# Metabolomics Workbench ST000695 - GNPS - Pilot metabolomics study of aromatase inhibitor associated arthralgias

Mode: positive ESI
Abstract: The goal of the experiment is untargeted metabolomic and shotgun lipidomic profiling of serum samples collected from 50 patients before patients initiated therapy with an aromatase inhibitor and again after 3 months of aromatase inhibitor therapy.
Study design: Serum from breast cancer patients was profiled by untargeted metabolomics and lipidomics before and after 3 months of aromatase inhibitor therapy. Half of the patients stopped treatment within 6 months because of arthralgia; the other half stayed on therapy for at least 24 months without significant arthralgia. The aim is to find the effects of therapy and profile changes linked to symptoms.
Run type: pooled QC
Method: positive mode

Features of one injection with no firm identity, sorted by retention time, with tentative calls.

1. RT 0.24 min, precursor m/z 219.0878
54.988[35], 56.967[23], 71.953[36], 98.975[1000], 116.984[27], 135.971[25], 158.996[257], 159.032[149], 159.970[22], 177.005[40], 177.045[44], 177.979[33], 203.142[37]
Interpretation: Likely metal adduct ion.

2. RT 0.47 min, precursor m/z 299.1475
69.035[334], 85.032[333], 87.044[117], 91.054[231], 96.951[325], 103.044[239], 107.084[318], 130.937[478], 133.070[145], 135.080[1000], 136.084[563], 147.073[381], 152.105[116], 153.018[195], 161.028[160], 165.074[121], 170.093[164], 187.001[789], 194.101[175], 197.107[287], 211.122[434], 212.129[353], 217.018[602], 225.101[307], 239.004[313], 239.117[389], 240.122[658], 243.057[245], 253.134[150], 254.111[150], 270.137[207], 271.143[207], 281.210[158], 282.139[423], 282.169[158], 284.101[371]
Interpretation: By mass alone: 91.054 C7H7+, 87.044 C4H7O2+. Commonly read as 91.054 (benzyl or tropylium), though other structures fit. No formula scored well. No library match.

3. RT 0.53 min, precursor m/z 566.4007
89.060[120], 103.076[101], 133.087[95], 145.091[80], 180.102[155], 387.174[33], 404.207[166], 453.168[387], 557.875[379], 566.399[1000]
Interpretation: By mass alone: 103.076 C5H11O2+, 89.060 C4H9O2+. Commonly read as 89.060 (polyethylene glycol unit), though other structures fit. No formula scored well. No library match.

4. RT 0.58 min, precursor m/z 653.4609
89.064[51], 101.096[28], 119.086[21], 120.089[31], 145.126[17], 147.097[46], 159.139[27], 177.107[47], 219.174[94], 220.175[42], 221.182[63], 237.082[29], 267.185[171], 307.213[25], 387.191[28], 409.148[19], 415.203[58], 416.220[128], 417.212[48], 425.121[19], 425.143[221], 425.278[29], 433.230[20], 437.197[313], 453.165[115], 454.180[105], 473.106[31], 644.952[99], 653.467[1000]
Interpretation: By mass alone: 159.139 C9H19O2+, 119.086 C9H11+. No formula scored well. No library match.

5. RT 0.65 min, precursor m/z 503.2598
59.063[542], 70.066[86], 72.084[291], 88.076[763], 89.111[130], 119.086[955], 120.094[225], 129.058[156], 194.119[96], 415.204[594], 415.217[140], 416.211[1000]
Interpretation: By mass alone: 119.086 C9H11+, 88.076 C4H10NO+, 70.066 C4H8N+. No formula scored well. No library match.

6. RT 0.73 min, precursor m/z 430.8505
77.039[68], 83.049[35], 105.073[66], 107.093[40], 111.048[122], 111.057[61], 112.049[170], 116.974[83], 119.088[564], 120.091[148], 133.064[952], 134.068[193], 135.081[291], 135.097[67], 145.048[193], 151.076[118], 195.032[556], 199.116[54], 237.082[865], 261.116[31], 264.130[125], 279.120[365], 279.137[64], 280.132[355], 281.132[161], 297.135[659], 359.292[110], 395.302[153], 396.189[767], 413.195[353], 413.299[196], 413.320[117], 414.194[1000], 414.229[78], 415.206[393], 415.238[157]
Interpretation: By mass alone: 135.081 C9H11O+, 77.039 C6H5+. No formula scored well. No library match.

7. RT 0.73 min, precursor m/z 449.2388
81.071[32], 91.055[34], 115.058[21], 117.071[166] <C9H9+>, 120.081[569] <C8H10N+>, 133.066[286] <C9H9O+>, 134.068[161], 134.096[149] <C9H12N+>, 152.106[35], 177.092[76] <C11H13O2+>, 194.117[1000] <C11H16NO2+>, 228.139[312] <C15H18NO+>, 256.135[214] <C16H18NO2+>, 279.125[34], 280.127[115], 297.133[181], 298.137[228] <C22H18O+•>, 389.226[65], 393.094[108], 396.298[52], 414.206[36], 432.216[272] <C27H30NO4+ (loss of NH3)>, 432.322[140], 440.812[30], 449.242[879] <precursor>
Interpretation: Best ion formula, uncertain: C27H33N2O4+.

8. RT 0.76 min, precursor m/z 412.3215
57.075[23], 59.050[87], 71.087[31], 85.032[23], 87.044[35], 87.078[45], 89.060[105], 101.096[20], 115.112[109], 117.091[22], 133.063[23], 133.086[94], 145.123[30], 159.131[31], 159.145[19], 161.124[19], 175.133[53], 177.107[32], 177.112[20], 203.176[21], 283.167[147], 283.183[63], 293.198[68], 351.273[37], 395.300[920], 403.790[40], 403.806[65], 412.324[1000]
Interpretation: Best ion formula, uncertain: C27H42NO2+.

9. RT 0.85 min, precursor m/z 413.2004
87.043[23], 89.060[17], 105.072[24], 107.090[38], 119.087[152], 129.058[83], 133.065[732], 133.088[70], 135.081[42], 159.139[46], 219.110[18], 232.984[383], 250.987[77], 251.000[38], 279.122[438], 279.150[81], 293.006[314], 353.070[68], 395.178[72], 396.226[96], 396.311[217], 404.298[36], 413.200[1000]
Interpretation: By mass alone: 159.139 C9H19O2+, 135.081 C9H11O+. No formula scored well. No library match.

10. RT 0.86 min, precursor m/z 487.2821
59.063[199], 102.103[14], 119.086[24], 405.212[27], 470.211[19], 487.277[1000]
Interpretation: By mass alone: 119.086 C9H11+, 102.103 C4H12N3+. No formula scored well. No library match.

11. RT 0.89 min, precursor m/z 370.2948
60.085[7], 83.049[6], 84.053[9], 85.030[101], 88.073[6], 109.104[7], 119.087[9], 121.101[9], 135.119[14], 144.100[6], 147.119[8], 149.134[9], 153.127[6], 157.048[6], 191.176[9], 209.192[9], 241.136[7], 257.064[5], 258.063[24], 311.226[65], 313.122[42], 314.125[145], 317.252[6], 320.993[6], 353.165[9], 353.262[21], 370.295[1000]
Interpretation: Best ion formula, uncertain: C21H40NO4+. The call may need more than this one scan.

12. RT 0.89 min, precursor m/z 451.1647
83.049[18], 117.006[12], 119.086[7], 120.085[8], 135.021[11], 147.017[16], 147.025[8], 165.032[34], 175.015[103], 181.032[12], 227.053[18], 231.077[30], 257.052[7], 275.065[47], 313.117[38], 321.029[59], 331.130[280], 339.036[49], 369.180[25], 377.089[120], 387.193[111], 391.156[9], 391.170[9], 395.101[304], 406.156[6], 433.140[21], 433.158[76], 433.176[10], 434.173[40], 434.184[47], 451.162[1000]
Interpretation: Mass differences fit C4H8 to 395.101. Tentative formulas, best first: C21H28N2O7P+ 0.12. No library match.

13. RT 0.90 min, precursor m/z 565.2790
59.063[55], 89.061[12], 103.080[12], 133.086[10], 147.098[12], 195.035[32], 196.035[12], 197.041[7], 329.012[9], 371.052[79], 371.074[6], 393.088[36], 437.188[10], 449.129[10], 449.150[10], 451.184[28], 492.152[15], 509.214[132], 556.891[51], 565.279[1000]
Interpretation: Mass differences fit C4H8 to 509.214. By mass alone: 89.061 C4H9O2+. No formula scored well. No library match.

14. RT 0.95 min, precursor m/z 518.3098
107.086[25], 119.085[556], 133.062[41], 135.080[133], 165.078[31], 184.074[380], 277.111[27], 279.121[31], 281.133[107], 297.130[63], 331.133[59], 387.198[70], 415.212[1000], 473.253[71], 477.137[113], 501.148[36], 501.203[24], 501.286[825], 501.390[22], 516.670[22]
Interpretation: Mass differences fit NH3 to 501.286. Tentative formulas, best first: C29H44NO7+ 0.68. If right, neutral C29H40O7, [M+NH4]+. Under C29H44NO7+: peaks explained: 501.286 C29H41O7+, 473.253 C27H37O7+, 415.212 C24H31O6+, 387.198 C26H27O3+, 281.133 C22H17+, 135.080 C9H11O+, 119.085 C9H11+. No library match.

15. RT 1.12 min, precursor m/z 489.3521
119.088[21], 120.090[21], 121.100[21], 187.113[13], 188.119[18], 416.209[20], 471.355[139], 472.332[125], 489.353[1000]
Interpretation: Best ion formula, uncertain: C28H50NaO5+. Another ion of the same compound would help confirm this.

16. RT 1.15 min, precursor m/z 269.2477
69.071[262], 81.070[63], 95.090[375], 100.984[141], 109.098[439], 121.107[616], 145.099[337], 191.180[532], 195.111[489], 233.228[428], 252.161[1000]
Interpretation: Mass differences fit 2 H2O to 233.228. By mass alone: 81.070 C6H9+, 69.071 C5H9+. No formula scored well. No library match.
